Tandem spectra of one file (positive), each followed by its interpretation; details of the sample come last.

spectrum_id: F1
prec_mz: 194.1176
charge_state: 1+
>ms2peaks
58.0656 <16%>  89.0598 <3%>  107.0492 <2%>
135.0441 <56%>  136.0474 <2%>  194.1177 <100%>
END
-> [M]+ of C11H16NO2; best candidate, uncertain: (4-carboxyphenyl)methyl-trimethylazanium, C[N+](C)(C)Cc1ccc(C(=O)O)cc1. tR 3.7 min.
Ranked candidates for C11H16NO2 [M]+: (4-carboxyphenyl)methyl-trimethylazanium, C[N+](C)(C)Cc1ccc(C(=O)O)cc1 0.58 | (3-carboxyphenyl)methyl-trimethylazanium, C[N+](C)(C)Cc1cccc(C(=O)O)c1 0.06 | something else 0.36
Peak formulas, by exact mass: m/z 194.1177 C11H16NO2+ (precursor) | m/z 135.0441 C8H7O2+ | m/z 107.0492 C7H7O+ | m/z 58.0656 C3H8N+

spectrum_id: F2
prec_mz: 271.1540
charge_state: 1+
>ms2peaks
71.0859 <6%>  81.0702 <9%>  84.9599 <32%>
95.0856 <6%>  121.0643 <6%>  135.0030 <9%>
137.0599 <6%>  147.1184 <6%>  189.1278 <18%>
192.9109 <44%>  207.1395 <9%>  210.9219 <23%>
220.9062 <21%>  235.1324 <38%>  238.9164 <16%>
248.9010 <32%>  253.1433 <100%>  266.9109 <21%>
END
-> Ion C14H23O5+, likely [M+H]+ of C14H22O5; structure open. tR 3.5 min.

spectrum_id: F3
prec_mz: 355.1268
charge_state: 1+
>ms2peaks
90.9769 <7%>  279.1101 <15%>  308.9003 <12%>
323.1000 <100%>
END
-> Ion C17H20N2NaO5+, likely [M+Na]+ of C17H20N2O5; structure open. This ion alone may not settle the call. tR 3.5 min.
Peak formulas, by exact mass: m/z 323.1000 C16H16N2NaO4+ | m/z 279.1101 C15H16N2NaO2+

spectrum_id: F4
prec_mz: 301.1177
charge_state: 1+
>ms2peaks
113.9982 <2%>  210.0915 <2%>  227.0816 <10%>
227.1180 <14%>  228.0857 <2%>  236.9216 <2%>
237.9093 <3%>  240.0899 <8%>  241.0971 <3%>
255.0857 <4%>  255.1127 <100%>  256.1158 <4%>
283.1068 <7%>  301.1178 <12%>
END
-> Ion C16H17N2O4+, likely [M+H]+ of C16H16N2O4; structure open. tR 3.5 min.
Ranked candidates for C16H16N2O4 [M+H]+: C=CC1=C(C)C(=CC2=C(C)C(=CCC(=O)O)C(=O)N2)NC1=O (in silico) 0.05 | C=CC1=C(C)C(=O)NC1=CC1=C(C)C(=CCC(=O)O)C(=O)N1 (in silico) 0.05 | something else 0.90
Peak formulas, by exact mass: m/z 301.1178 C16H17N2O4+ (precursor) | m/z 283.1068 C16H15N2O3+ | m/z 255.1127 C15H15N2O2+ | m/z 227.1180 C14H15N2O+ | m/z 227.0816 C13H11N2O2+

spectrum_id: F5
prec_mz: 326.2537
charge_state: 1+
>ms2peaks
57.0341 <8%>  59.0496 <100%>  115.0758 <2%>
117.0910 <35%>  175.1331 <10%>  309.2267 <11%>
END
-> Likely PPG (5), CC(O)COC(C)COC(C)COC(C)COC(C)CO (C15H32O6, [M+NH4]+). Likely class: Organooxygen compounds. tR 3.4 min.
Ranked candidates for C15H32O6 [M+NH4]+: PPG (5), CC(O)COC(C)COC(C)COC(C)COC(C)CO 0.71 | OCCCOCCCOCCCOCCCOCCCO 0.09 | CC(O)COCC(C)OC(C)COCC(C)OC(C)CO 0.03 | something else 0.17
Peak formulas, by exact mass: m/z 309.2267 C15H33O6+ | m/z 175.1331 C9H19O3+ | m/z 117.0910 C6H13O2+ | m/z 59.0496 C3H7O+ | m/z 57.0341 C3H5O+

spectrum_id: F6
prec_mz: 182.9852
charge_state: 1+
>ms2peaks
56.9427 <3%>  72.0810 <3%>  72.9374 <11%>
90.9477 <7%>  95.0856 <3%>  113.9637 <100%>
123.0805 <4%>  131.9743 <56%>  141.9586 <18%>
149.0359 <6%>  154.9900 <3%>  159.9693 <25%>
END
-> Reads as inorganic or metal-containing ion. tR 3.7 min.

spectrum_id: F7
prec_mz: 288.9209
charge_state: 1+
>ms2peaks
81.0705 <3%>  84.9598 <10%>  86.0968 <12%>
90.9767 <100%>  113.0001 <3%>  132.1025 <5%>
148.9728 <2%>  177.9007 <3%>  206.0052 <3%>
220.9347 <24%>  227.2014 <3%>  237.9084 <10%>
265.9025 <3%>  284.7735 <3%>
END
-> Reads as inorganic or metal-containing ion. tR 3.6 min.

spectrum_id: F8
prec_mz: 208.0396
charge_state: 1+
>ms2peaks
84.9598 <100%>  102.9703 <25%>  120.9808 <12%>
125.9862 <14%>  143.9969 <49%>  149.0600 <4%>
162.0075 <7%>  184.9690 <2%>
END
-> Likely calcium adduct ion: CaC7H10N3O2+. tR 3.5 min.

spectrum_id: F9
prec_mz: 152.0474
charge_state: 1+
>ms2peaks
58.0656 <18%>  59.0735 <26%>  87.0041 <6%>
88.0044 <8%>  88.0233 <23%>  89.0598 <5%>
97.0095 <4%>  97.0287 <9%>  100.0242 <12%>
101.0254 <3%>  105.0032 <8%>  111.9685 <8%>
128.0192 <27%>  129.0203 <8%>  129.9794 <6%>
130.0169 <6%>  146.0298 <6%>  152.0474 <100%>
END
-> Fragments with one fitting formula: 97.0287 C5H5O2+, 89.0598 C4H9O2+, 58.0656 C3H8N+. No formula scored well. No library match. tR 3.4 min.

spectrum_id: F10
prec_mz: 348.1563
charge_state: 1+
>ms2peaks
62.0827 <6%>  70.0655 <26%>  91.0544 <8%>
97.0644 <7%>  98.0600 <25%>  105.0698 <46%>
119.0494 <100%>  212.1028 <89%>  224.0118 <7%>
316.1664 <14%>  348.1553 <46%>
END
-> Fragments with one fitting formula: 105.0698 C8H9+, 98.0600 C5H8NO+, 91.0544 C7H7+, 70.0655 C4H8N+. Candidate ion formulas, none certain: C17H22N3O5+, score 0.12. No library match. tR 3.5 min.

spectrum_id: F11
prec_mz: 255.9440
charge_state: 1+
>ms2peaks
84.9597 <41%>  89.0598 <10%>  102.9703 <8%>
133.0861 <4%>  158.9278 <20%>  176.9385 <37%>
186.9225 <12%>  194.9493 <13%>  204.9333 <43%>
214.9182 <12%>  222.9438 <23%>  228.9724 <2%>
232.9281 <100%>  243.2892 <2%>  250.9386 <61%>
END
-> Reads as inorganic or metal-containing ion. tR 3.5 min.

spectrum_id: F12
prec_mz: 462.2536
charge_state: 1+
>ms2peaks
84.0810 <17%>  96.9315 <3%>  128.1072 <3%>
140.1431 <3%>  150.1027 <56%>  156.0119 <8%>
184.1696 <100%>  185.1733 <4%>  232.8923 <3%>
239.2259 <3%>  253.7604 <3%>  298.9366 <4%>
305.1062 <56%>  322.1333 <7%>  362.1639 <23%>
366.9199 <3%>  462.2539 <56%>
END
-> Fragments with one fitting formula: 150.1027 C8H12N3+, 84.0810 C5H10N+. No formula scored well. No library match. tR 3.6 min.

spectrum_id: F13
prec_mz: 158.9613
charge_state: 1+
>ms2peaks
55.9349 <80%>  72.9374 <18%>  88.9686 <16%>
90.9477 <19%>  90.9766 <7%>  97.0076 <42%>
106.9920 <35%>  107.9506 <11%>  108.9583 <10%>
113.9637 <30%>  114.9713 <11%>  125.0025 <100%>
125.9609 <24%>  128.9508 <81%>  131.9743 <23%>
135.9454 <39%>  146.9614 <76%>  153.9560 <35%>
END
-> Reads as inorganic or metal-containing ion. tR 3.7 min.

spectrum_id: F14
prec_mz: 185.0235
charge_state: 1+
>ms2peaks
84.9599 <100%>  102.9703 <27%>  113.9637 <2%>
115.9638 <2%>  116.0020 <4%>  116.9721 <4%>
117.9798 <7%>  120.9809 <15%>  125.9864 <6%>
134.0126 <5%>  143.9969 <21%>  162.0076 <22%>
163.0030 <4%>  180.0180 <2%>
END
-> Likely calcium adduct ion: CaC5H9N2O3+. tR 3.6 min.

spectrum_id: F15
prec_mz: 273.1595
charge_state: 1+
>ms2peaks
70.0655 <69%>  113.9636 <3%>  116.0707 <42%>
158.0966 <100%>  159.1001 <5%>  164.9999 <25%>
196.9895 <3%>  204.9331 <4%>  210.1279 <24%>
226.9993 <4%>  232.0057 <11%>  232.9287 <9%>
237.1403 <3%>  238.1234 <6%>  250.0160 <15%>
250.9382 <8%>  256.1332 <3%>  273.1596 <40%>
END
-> Ion formula probably C16H21N2O2+. tR 3.7 min.
Peak formulas, by exact mass: m/z 273.1596 C16H21N2O2+ (precursor) | m/z 238.1234 C16H16NO+ | m/z 210.1279 C15H16N+ | m/z 158.0966 C11H12N+ | m/z 116.0707 C5H10NO2+ | m/z 70.0655 C4H8N+

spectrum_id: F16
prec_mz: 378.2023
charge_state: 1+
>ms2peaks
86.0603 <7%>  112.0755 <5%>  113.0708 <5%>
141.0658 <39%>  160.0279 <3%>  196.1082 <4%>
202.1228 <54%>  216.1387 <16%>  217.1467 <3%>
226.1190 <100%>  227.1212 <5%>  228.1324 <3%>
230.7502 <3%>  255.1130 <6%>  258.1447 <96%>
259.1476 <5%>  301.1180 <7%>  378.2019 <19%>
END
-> Candidate ion formulas, none certain: C19H28N3O5+, score 0.69. Top candidate: [M+H]+ of C19H27N3O5. If C19H28N3O5+: main product ions: 301.1180 C16H17N2O4+, 258.1447 C11H20N3O4+, 226.1190 C10H16N3O3+, 216.1387 C14H18NO+, 202.1228 C13H16NO+, 196.1082 C9H14N3O2+, 141.0658 C6H9N2O2+, 113.0708 C5H9N2O+, 112.0755 C6H10NO+, 86.0603 C4H8NO+. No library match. tR 3.5 min.

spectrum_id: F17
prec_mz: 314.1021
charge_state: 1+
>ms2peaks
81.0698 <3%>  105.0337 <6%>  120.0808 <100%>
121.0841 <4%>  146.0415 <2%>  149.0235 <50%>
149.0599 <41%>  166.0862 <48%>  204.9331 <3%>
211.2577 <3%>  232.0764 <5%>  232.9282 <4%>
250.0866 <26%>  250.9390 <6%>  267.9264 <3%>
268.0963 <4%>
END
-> Likely 2-[(1-carboxy-2-phenylethyl)carbamoyl]benzoic acid, O=C(O)c1ccccc1C(=O)NC(Cc1ccccc1)C(=O)O (C17H15NO5, [M+H]+). Likely class: Carboxylic acids and derivatives. tR 3.5 min.
Ranked candidates for C17H15NO5 [M+H]+: 2-[(1-carboxy-2-phenylethyl)carbamoyl]benzoic acid, O=C(O)c1ccccc1C(=O)NC(Cc1ccccc1)C(=O)O 0.76 | something else 0.24
Peak formulas, by exact mass: m/z 250.0866 C16H12NO2+ | m/z 232.0764 C16H10NO+ | m/z 166.0862 C9H12NO2+ (*NC(Cc1ccccc1)C(=O)O) | m/z 149.0599 C9H9O2+ (*C(Cc1ccccc1)C(=O)O) | m/z 149.0235 C8H5O3+ (*C(=O)c1ccccc1C(=O)O) | m/z 120.0808 C8H10N+ phenylalanine immonium | m/z 105.0337 C7H5O+ benzoyl

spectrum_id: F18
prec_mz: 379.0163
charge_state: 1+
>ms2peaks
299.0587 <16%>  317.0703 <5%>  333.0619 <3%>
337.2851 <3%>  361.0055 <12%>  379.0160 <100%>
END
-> Neutral losses: H2O to 361.0055, SO3 to 299.0587. No formula scored well. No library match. tR 3.4 min.

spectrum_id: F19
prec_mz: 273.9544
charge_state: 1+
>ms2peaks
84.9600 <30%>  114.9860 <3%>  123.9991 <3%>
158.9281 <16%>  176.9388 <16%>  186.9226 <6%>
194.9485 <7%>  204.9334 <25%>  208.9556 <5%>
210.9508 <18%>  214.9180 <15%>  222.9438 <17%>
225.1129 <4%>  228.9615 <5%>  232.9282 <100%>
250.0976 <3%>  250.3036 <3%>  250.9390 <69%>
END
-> Reads as inorganic or metal-containing ion. tR 3.6 min.

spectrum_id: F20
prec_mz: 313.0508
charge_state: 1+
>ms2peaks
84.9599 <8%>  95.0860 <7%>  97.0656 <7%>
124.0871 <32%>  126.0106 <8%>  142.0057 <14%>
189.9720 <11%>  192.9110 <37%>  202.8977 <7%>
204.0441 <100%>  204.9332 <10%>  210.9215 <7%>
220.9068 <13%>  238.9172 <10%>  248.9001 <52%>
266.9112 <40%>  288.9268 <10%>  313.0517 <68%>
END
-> Ion formula probably C12H14ClN4O2S+. tR 3.5 min.
Ranked candidates for C12H13ClN4O2S [M+H]+: Cc1cc(C)nc(NS(=O)(=O)c2ccc(N)c(Cl)c2)n1 0.30 | Cc1cc(C)nc(NS(=O)(=O)c2ccc(N)cc2Cl)n1 0.12 | Cc1cc(C)nc(NS(=O)(=O)c2ccc(NCl)cc2)n1 0.04 | something else 0.54
Peak formulas, by exact mass: m/z 313.0517 C12H14ClN4O2S+ (precursor) | m/z 204.0441 C11H9ClN2+• | m/z 189.9720 C6H5ClNO2S+ | m/z 142.0057 C6H5ClNO+ | m/z 126.0106 C6H5ClN+ | m/z 124.0871 C6H10N3+ | m/z 97.0656 C6H9O+ | m/z 95.0860 C7H11+

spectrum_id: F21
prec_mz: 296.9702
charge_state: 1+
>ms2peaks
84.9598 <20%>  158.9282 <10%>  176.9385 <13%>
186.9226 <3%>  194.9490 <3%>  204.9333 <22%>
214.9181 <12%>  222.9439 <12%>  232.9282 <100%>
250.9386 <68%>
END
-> Reads as inorganic or metal-containing ion. tR 3.5 min.

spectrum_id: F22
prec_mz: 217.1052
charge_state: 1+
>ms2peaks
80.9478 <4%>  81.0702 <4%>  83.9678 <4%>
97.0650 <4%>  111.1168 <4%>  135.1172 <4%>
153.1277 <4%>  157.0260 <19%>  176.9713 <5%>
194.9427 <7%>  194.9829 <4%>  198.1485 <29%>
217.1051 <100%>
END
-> Fragments with one fitting formula: 111.1168 C8H15+, 81.0702 C6H9+. No formula scored well. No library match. tR 3.5 min.

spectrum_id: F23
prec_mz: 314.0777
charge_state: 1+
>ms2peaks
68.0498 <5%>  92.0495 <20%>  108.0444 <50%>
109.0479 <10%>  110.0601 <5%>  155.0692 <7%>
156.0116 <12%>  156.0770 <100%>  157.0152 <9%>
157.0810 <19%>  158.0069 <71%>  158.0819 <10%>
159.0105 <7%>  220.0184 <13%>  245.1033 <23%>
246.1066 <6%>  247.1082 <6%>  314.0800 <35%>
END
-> Fragments with one fitting formula: 156.0770 C6H10N3O2+, 108.0444 C6H6NO+, 92.0495 C6H6N+. No formula scored well. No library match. tR 3.6 min.

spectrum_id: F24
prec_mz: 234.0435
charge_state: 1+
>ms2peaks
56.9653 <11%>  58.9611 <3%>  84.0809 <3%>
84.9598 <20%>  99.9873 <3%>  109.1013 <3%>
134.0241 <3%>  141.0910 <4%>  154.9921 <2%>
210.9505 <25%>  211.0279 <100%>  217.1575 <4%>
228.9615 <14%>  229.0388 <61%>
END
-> Likely calcium adduct ion: CaC10H12NO3+. This scan alone may not settle the call. tR 3.7 min.

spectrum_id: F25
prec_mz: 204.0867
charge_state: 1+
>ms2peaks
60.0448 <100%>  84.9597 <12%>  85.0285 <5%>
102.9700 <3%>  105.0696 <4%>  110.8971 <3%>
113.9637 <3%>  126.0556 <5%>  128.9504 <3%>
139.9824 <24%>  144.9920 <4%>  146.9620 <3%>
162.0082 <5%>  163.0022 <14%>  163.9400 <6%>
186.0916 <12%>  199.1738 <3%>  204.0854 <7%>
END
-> Ion formula probably C8H14NO5+. This spectrum alone may not be enough to confirm it. tR 3.5 min.
Peak formulas, by exact mass: m/z 204.0854 C8H14NO5+ (precursor) | m/z 126.0556 C6H8NO2+ | m/z 85.0285 C4H5O2+ | m/z 60.0448 C2H6NO+
